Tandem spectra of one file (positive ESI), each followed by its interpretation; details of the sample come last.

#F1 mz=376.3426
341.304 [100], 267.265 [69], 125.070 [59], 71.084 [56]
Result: Tentatively the lipid MG 18:0 (C21H42O4, [M+NH4]+). Confidence 0.65. It comes off at 2043 s. Collision energy 20.
Fragment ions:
- 71.084: C5H11+
- 267.265: C18H35O+ loss of C3H11NO3
- 341.304: C21H41O3+ loss of H2O + NH3

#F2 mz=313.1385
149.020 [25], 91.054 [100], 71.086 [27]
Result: Tentatively Benzyl butyl phthalate, CCCCOC(=O)c1ccccc1C(=O)OCc1ccccc1 or a related isomer (C19H20O4, [M+H]+). Confidence 0.54. It comes off at 1950 s. Collision energy 20.
Possible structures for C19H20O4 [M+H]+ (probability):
- Benzyl butyl phthalate, CCCCOC(=O)c1ccccc1C(=O)OCc1ccccc1 54%
- none of these 46%
Fragment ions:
- 71.086: C5H11+
- 91.054: C7H7+

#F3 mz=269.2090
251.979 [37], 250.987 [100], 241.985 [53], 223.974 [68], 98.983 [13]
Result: Reads as inorganic or metal-containing ion. Confidence 0.80. It comes off at 1982 s. Collision energy 20.

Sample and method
Sample origin: Homo sapiens
Instrument: Bruker Impact II QqTOF
This injection: method: HILIC; SeQuant ZIC-pHILIC Column; Bruker Impact II QqTOF; clinical group: compensated NAFLD-related cirrhosis; material: serum; chromatography: HILIC; SeQuant ZIC-pHILIC Column
Study: Cirrhosis-related metabolomics study
